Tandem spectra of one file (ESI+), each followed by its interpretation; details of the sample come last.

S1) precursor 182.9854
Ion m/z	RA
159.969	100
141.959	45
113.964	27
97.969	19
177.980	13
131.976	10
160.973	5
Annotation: Likely inorganic or metal-containing ion. (p = 0.80). Eluted at 323 s.

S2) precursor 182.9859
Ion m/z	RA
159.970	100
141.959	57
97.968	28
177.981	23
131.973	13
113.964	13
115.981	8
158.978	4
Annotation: Likely inorganic or metal-containing ion. (p = 0.80). Eluted at 327 s.

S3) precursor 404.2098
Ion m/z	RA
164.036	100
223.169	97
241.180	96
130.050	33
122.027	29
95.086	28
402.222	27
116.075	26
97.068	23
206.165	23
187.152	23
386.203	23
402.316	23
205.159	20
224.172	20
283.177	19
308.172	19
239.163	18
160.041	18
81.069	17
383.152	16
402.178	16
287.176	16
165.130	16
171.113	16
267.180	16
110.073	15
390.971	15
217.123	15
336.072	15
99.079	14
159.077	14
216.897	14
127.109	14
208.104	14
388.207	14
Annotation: Best ion formula, uncertain: C19H34NO6S+. (p = 0.83). Eluted at 325 s.

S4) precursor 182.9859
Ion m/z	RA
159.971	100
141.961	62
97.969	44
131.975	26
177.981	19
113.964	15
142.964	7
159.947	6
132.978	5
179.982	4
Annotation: Likely inorganic or metal-containing ion. (p = 0.80). Eluted at 325 s.

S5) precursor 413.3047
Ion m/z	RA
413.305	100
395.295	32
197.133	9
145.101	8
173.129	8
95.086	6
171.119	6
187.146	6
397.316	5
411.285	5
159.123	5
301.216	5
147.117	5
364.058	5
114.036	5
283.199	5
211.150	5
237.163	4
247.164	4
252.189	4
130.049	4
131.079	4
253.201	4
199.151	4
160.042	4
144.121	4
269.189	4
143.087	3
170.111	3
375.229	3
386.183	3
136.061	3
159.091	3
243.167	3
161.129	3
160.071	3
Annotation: Ion formula C27H41O3+; adduct and structure open. Eluted at 331 s.

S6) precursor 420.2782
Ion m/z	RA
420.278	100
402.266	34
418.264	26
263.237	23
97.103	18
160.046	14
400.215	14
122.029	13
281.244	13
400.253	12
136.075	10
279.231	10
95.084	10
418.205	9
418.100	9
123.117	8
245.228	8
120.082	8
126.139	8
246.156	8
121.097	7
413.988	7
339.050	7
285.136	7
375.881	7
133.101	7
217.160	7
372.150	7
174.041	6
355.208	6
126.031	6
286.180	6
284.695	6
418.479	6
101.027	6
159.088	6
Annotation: Best ion formula, uncertain: C24H38NO5+. This scan alone may not settle the call. Eluted at 321 s.

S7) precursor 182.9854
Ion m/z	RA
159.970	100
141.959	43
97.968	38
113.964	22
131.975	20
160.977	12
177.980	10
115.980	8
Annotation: Likely inorganic or metal-containing ion. (p = 0.80). Eluted at 329 s.

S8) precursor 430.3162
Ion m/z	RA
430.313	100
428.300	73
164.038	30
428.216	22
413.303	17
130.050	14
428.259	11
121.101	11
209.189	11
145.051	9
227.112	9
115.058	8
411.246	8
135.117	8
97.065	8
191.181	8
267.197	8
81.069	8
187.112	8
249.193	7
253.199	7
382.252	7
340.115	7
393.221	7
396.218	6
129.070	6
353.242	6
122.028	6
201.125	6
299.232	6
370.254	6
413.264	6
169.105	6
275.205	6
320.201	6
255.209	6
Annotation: Ion formula C23H44NO6+; adduct and structure open. This scan alone may not settle the call. Eluted at 324 s.

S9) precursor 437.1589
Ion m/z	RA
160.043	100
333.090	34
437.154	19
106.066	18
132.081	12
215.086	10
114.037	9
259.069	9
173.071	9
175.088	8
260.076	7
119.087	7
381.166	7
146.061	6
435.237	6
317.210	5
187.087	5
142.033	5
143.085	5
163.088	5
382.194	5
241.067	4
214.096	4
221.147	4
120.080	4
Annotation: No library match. Candidate ion formulas, none certain: C17H29N2O9S+ (score 0.16, explains 93%). Low-mass fragments fit 132.081 C9H10N+, 106.066 C7H8N+. Eluted at 328 s.

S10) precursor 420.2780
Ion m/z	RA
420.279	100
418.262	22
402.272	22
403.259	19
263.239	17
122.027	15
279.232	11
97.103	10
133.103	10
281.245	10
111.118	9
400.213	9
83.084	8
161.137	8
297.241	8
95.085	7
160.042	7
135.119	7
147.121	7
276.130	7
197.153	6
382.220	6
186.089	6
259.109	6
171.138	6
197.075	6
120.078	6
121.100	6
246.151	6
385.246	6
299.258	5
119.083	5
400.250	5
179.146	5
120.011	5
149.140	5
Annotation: Best ion formula, uncertain: C24H38NO5+. This scan alone may not settle the call. Eluted at 324 s.

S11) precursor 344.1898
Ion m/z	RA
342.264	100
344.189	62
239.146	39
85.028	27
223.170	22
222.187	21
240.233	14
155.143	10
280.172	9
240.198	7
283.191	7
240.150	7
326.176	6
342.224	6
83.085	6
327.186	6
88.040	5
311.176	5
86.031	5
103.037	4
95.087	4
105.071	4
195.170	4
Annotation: Likely formula C17H29NO4S ([M+H]+, ion C17H30NO4S+). This scan alone may not settle the call. (p = 0.71). Eluted at 331 s.

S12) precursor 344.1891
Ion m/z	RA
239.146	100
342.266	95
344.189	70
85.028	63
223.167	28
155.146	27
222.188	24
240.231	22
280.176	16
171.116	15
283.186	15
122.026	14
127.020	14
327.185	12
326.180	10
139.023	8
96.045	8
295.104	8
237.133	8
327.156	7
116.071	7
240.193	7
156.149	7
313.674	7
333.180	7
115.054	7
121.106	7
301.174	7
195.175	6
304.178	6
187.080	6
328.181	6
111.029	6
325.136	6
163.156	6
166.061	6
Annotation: Likely formula C17H29NO4S ([M+H]+, ion C17H30NO4S+). This scan alone may not settle the call. (p = 0.75). Eluted at 330 s.

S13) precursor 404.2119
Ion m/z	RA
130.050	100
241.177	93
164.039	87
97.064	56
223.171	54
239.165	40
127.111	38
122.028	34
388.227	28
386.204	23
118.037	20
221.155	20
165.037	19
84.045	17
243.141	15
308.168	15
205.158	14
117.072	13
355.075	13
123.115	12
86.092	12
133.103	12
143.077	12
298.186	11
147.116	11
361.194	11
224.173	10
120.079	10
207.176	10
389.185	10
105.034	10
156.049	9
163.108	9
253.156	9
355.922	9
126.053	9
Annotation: Best ion formula, uncertain: C19H34NO6S+. This scan alone may not settle the call. (p = 0.89). Eluted at 322 s.

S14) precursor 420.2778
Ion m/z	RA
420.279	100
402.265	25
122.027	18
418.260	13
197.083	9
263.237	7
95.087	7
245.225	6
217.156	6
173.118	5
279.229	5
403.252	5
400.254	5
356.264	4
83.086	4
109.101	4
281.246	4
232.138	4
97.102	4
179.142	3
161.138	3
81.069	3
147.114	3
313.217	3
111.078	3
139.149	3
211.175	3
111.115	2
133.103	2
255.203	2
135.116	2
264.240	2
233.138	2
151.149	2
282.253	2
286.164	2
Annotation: Likely formula C21H41NO5S ([M+H]+, ion C21H42NO5S+). (p = 0.78). Eluted at 326 s.

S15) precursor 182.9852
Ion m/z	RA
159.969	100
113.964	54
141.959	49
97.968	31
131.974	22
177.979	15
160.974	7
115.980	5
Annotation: Likely inorganic or metal-containing ion. (p = 0.80). Eluted at 331 s.

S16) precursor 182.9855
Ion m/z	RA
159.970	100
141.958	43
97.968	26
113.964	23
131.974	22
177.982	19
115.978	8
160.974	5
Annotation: Likely inorganic or metal-containing ion. (p = 0.80). Eluted at 322 s.

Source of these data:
Organism or sample type: Mus musculus
MS platform: maXis
Preparation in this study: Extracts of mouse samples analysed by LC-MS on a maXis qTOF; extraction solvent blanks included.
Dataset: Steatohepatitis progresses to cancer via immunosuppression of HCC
